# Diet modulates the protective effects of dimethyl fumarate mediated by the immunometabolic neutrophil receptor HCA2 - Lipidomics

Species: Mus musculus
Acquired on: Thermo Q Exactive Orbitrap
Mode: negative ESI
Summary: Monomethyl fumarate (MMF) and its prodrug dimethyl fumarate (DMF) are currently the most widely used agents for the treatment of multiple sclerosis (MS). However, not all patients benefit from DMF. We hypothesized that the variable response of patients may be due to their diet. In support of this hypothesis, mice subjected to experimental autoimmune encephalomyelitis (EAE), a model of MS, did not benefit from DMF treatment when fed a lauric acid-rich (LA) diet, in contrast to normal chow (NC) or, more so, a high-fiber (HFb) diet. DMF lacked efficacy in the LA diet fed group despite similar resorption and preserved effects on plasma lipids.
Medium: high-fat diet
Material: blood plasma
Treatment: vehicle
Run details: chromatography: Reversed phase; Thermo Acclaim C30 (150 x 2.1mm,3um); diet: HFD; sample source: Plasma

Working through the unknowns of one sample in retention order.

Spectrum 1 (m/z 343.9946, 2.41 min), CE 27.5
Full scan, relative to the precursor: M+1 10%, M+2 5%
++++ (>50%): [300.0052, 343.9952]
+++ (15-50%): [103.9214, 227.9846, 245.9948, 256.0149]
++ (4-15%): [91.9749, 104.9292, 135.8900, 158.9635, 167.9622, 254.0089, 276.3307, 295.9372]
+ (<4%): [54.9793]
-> Mass differences fit CO2 to 300.0052. Formula candidates: C8H12NO10P2- (score 0.83, explains 75%). Top candidate: [M-H]- of C8H13NO10P2. Under C8H12NO10P2-: assigned ions: 300.0052 C7H12NO8P2-, 295.9372 C6H4NO9P2-, 256.0149 C6H12NO6P2-, 245.9948 C4H10NO7P2-, 227.9846 C4H8NO6P2-, 167.9622 C2H4NO4P2-, 158.9635 CH5O5P2-.

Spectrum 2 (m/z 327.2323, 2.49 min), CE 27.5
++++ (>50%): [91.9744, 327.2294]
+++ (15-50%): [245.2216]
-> Best ion formula, uncertain: C22H31O2-. This scan alone may not settle the call.

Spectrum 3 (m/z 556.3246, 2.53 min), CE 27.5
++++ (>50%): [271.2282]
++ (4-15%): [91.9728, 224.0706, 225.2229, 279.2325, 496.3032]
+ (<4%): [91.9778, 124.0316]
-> Tentatively the lipid LPC 16:0;O (C24H50NO8P, [M+HCOO]-).
Peak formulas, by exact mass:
  m/z 224.0706 C7H15NO5P-
  m/z 225.2229 C15H29O-
  m/z 271.2282 C16H31O3-
  m/z 279.2325 C18H31O2-
  m/z 496.3032 C23H47NO8P- (loss of C2H4O2)

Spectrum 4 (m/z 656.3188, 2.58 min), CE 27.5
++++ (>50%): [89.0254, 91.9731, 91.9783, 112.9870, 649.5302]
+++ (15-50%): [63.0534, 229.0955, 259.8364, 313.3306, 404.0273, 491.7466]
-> The ion is C30H52NNaO11P-. This ion alone may not settle the call. Some main peaks are unassigned, so the spectrum may be mixed.

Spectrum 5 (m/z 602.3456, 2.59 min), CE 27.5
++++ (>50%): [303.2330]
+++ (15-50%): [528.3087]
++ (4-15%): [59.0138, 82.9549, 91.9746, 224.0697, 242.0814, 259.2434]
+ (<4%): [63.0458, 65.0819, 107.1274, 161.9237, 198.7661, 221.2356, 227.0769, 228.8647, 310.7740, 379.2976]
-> Probably LPC 20:4, C28H50NO7P, as [M+CH3COO]-.
Peak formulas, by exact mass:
  m/z 59.0138 C2H3O2-
  m/z 224.0697 C7H15NO5P-
  m/z 259.2434 C19H31-
  m/z 303.2330 C20H31O2-
  m/z 528.3087 C27H47NO7P- (loss of C3H6O2)

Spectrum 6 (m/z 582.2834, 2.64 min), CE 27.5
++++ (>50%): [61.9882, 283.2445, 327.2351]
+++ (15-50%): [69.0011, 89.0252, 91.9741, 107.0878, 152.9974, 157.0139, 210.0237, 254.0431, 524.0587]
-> Best ion formula, uncertain: C29H45NO9P-.
Peak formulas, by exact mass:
  m/z 89.0252 C3H5O3-
  m/z 107.0878 C8H11-
  m/z 152.9974 C3H6O5P-
  m/z 157.0139 C6H5O5-
  m/z 254.0431 C7H13NO7P-
  m/z 283.2445 C21H31-
  m/z 327.2351 C22H31O2-

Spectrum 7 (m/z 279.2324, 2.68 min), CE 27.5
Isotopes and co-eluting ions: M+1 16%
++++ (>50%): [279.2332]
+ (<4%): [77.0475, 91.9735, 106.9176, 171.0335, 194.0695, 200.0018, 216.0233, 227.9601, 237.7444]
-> Best ion formula, uncertain: C18H31O2-.

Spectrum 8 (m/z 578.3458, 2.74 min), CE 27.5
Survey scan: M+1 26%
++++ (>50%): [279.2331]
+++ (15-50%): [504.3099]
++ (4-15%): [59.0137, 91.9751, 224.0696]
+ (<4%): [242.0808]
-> Probably LPC 18:2, C26H50NO7P, as [M+CH3COO]-. This scan alone may not settle the call.
Peak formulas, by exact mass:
  m/z 59.0137 C2H3O2-
  m/z 224.0696 C7H15NO5P-
  m/z 279.2331 C18H31O2-
  m/z 504.3099 C25H47NO7P- (loss of C3H6O2)

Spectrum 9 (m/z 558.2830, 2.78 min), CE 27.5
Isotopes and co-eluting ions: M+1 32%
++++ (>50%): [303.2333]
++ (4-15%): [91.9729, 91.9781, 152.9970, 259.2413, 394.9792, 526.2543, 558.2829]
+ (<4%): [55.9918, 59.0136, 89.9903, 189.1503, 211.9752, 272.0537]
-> C27H45NO9P-; most likely C27H46NO9P as [M-H]-. No structure assigned.
Ranked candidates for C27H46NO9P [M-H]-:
  CCCCCC=CCC=CCC=CCC=CCCCC(=O)OCC(O)COP(=O)(O)OCC(N)C(=O)OC (in silico): 0.08
  CCCCCC=CCC=CCC=CCC=CCCCC(=O)OC(CO)COP(=O)(O)OCC(N)C(=O)OC (in silico): 0.07
  none of these: 0.85
Peak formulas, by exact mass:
  m/z 152.9970 C3H6O5P-
  m/z 303.2333 C20H31O2-
  m/z 558.2829 precursor

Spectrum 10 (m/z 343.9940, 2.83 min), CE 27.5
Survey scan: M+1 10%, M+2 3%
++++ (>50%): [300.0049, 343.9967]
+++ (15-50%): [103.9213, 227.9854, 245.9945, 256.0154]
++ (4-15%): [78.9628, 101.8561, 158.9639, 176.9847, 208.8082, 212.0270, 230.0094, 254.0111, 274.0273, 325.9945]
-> Mass differences fit CO2 to 300.0049. Formula candidates: C8H12NO10P2- (score 0.74, explains 67%). Top candidate: [M-H]- of C8H13NO10P2. Under C8H12NO10P2-: peaks explained: 300.0049 C7H12NO8P2-, 256.0154 C6H12NO6P2-, 245.9945 C4H10NO7P2-, 227.9854 C4H8NO6P2-, 212.0270 C5H12NO4P2-.

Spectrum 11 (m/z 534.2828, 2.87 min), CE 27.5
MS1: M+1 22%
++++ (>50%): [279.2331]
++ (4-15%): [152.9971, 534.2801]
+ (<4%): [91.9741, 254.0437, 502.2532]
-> C25H45NO9P-; most likely C25H46NO9P as [M-H]-. No structure assigned. Likely class: Glycerophospholipids.
Ranked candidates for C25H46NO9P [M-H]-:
  CCCCCC=CCC=CCCCCCCCC(=O)OCC(O)COP(=O)(O)OCC(N)C(=O)OC (in silico): 0.14
  CCCCCC=CCC=CCCCCCCCC(=O)OC(CO)COP(=O)(O)OCC(N)C(=O)OC (in silico): 0.04
  none of these: 0.82
Peak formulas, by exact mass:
  m/z 152.9971 C3H6O5P-
  m/z 279.2331 C18H31O2-
  m/z 534.2801 precursor

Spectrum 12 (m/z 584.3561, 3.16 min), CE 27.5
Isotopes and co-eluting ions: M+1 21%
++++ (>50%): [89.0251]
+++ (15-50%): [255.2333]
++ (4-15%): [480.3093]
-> Tentatively the lipid LPC 18:0;O (C26H54NO8P, [M+HCOO]-). This scan alone may not settle the call.
Peak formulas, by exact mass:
  m/z 89.0251 C3H5O3-
  m/z 255.2333 C16H31O2-
  m/z 480.3093 C23H47NO7P-

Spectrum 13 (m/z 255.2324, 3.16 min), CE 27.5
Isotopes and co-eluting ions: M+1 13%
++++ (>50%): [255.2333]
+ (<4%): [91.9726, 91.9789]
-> The ion is C16H31O2-. Possibly formed in the source.

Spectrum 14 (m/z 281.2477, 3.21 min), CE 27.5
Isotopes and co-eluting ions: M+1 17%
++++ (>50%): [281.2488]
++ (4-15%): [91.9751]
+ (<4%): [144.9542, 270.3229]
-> Best ion formula, uncertain: C18H33O2-.

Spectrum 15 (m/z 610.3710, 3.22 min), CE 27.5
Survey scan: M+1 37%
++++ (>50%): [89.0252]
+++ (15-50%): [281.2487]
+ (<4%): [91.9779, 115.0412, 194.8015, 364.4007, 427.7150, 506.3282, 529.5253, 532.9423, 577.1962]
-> Best ion formula, uncertain: C29H57NO10P-. This ion alone may not settle the call.
Peak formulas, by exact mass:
  m/z 89.0252 C3H5O3-
  m/z 281.2487 C18H33O2-

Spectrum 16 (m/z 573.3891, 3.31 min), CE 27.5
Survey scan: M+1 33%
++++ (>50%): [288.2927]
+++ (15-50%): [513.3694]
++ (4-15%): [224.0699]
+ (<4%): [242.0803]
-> Mass differences fit C2H4O2 to 513.3694. Formula candidates: C33H53N2O6- (score 0.18, explains 95%).
